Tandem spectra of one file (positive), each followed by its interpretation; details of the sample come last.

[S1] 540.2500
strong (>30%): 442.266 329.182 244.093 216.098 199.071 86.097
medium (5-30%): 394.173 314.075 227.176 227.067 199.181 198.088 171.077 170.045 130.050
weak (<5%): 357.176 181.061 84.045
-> C20H39N5O10P+; most likely C20H38N5O10P as [M+H]+. No structure assigned. Elutes at 0.8 min.
Assigned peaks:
  84.045 C4H6NO+
  86.097 C5H12N+
  130.050 C5H8NO3+
  199.181 C11H23N2O+
  227.176 C12H23N2O2+
  314.075 C8H17N3O8P+
  442.266 C20H36N5O6+ loss of H3PO4

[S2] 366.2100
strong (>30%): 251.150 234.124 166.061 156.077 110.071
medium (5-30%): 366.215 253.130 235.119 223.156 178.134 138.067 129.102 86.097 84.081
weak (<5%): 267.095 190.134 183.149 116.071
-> [M+H]+ of C17H27N5O4; a weak lead is CC(C)CC(N)C(=O)NC(Cc1cnc[nH]1)C(=O)N1CCCC1C(=O)O or something close to it. Elutes at 1.6 min.
Assigned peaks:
  84.081 C5H10N+
  86.097 C5H12N+
  110.071 C5H8N3+
  116.071 C5H10NO2+
  129.102 C6H13N2O+
  138.067 C6H8N3O+
  156.077 C6H10N3O2+
  166.061 C7H8N3O2+
  178.134 C10H16N3+
  183.149 C10H19N2O+
  190.134 C11H16N3+
  223.156 C11H19N4O+
  234.124 C12H16N3O2+
  235.119 C11H15N4O2+
  251.150 C12H19N4O2+
  253.130 C11H17N4O3+
  366.215 C17H28N5O4+ precursor
Possible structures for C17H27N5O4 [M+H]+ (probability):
  0.39 CC(C)CC(N)C(=O)NC(Cc1cnc[nH]1)C(=O)N1CCCC1C(=O)O
  0.17 CCC(C)C(N)C(=O)NC(Cc1cnc[nH]1)C(=O)N1CCCC1C(=O)O
  0.44 none of these

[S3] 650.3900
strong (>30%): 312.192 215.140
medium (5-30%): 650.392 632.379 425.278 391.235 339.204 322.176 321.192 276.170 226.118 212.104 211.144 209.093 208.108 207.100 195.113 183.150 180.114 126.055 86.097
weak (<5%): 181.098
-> Mass differences fit H2O to 632.379. Small ions: 86.097 C5H12N+. Elutes at 2.3 min.

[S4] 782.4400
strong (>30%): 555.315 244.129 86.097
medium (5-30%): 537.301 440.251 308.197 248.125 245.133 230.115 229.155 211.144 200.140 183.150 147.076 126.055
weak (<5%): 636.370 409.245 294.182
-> [M+H]+ of C35H59N9O11; a weak lead is CCC(C)C(NC(=O)C(N)CC(N)=O)C(=O)N1CCCC1C(=O)N1CCCC1C(=O)NC(CC(C)C)C(=O)NC(C(=O)NC(CCC(N)=O)C(=O)O)C(C)O or something close to it. Class: Polypeptides. Elutes at 2.4 min.
Assigned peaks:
  86.097 C5H12N+
  126.055 C6H8NO2+
  147.076 C5H11N2O3+
  183.150 C10H19N2O+
  200.140 C9H18N3O2+
  211.144 C11H19N2O2+
  229.155 C11H21N2O3+
Possible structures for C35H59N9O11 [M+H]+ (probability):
  0.43 CCC(C)C(NC(=O)C(N)CC(N)=O)C(=O)N1CCCC1C(=O)N1CCCC1C(=O)NC(CC(C)C)C(=O)NC(C(=O)NC(CCC(N)=O)C(=O)O)C(C)O
  0.57 none of these

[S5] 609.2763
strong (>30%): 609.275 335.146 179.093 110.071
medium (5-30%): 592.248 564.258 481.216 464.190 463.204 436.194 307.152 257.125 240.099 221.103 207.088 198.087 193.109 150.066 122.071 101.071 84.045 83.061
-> C24H37N10O9+; most likely C24H36N10O9 as [M+H]+. No structure assigned. Elutes at 3.8 min.
Assigned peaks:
  83.061 C4H7N2+
  84.045 C4H6NO+
  101.071 C4H9N2O+
  110.071 C5H8N3+
  122.071 C6H8N3+
  150.066 C7H8N3O+
  564.258 C23H34N9O8+ loss of CH3NO
  592.248 C24H34N9O9+ loss of NH3
  609.275 C24H37N10O9+ precursor

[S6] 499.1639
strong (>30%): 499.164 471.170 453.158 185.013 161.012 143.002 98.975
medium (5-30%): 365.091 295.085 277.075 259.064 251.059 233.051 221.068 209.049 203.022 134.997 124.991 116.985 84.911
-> Mass differences fit CO to 471.170, CH2O2 to 453.158. Candidate ion formulas, none certain: C26H28ClN2O6+ (94% of fragment height). Elutes at 4.8 min.

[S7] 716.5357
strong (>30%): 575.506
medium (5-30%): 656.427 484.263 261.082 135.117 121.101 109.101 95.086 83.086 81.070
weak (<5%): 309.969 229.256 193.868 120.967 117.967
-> Small ions: 135.117 C10H15+, 109.101 C8H13+, 95.086 C7H11+, 83.086 C6H11+, 81.070 C6H9+. Elutes at 5.7 min.

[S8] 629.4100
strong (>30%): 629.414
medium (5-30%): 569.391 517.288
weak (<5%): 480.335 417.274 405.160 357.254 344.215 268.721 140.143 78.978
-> Mass differences fit C2H4O2 to 569.391. Small ions: 140.143 C9H18N+. Elutes at 5.8 min.

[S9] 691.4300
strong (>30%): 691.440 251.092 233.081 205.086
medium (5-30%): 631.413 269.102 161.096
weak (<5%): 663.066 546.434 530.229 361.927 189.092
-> Mass differences fit C2H4O2 to 631.413. Candidate ion formulas, none certain: C39H64O8P+ (84% of fragment height). Elutes at 6.1 min.

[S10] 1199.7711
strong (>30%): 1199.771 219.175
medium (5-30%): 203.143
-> Likely Antioxidant 1010, CC(C)(C)c1cc(CCC(=O)OCC(COC(=O)CCc2cc(C(C)(C)C)c(O)c(C(C)(C)C)c2)(COC(=O)CCc2cc(C(C)(C)C)c(O)c(C(C)(C)C)c2)COC(=O)CCc2cc(C(C)(C)C)c(O)c(C(C)(C)C)c2)cc(C(C)(C)C)c1O (C73H108O12, [M+Na]+). This scan alone may not settle the call. Elutes at 6.7 min.
Assigned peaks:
  203.143 C14H19O+
  219.175 C15H23O+ from *Cc1cc(C(C)(C)C)c(O)c(C(C)(C)C)c1
  1199.771 C73H108NaO12+ precursor
Possible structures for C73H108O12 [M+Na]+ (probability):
  0.87 Antioxidant 1010, CC(C)(C)c1cc(CCC(=O)OCC(COC(=O)CCc2cc(C(C)(C)C)c(O)c(C(C)(C)C)c2)(COC(=O)CCc2cc(C(C)(C)C)c(O)c(C(C)(C)C)c2)COC(=O)CCc2cc(C(C)(C)C)c(O)c(C(C)(C)C)c2)cc(C(C)(C)C)c1O
  0.13 none of these

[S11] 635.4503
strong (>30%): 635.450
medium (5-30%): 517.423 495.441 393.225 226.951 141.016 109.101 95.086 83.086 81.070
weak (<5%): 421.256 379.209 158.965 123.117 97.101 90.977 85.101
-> Best ion formula, uncertain: C35H64NaO8+. Elutes at 6.8 min.
Assigned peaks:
  81.070 C6H9+
  83.086 C6H11+
  85.101 C6H13+
  95.086 C7H11+
  97.101 C7H13+
  109.101 C8H13+
  123.117 C9H15+
  141.016 C4H6NaO4+
  379.209 C19H32NaO6+
  393.225 C20H34NaO6+
  421.256 C22H38NaO6+
  635.450 C35H64NaO8+ precursor

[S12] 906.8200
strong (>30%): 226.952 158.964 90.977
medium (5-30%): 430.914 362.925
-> Reads as salt cluster ion (C13H13O26Na14+). This scan alone may not settle the call. Elutes at 7.6 min.

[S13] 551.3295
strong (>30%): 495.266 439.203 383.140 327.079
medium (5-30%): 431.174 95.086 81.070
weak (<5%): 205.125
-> [M+H]+ of C34H47O4P; best candidate, uncertain: bis(2,4-ditert-butylphenyl) phenyl phosphate, CC(C)(C)c1ccc(OP(=O)(Oc2ccccc2)Oc2ccc(C(C)(C)C)cc2C(C)(C)C)c(C(C)(C)C)c1. Elutes at 7.6 min.
Assigned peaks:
  81.070 C6H9+
  95.086 C7H11+
  327.079 C18H16O4P+
  383.140 C22H24O4P+
  439.203 C26H32O4P+
  495.266 C30H40O4P+ loss of C4H8
Possible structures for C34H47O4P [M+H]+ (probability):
  0.55 bis(2,4-ditert-butylphenyl) phenyl phosphate, CC(C)(C)c1ccc(OP(=O)(Oc2ccccc2)Oc2ccc(C(C)(C)C)cc2C(C)(C)C)c(C(C)(C)C)c1
  0.45 none of these

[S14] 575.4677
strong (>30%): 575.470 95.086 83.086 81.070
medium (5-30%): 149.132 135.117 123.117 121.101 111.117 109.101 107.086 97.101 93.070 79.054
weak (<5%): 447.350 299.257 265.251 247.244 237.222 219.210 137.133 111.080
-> C34H64NaO5+; most likely C34H64O5 as [M+Na]+. No structure assigned. Class: Glycerolipids. Elutes at 7.7 min.
Assigned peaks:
  79.054 C6H7+
  81.070 C6H9+
  83.086 C6H11+
  93.070 C7H9+
  95.086 C7H11+
  97.101 C7H13+
  107.086 C8H11+
  109.101 C8H13+
  111.080 C7H11O+
  111.117 C8H15+
  121.101 C9H13+
  123.117 C9H15+
  135.117 C10H15+
  137.133 C10H17+
  149.132 C11H17+
  237.222 C16H29O+
  247.244 C18H31+
  299.257 C18H35O3+
  575.470 C34H64NaO5+ precursor

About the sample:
Source: Bacillus subtilis
Acquired on: Q Exactive
Preparation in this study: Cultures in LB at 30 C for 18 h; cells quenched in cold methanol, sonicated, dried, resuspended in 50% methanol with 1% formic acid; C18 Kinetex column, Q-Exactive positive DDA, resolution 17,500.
Medium: LB
Study: Bacilus subtilis fungus interaction II
Tags: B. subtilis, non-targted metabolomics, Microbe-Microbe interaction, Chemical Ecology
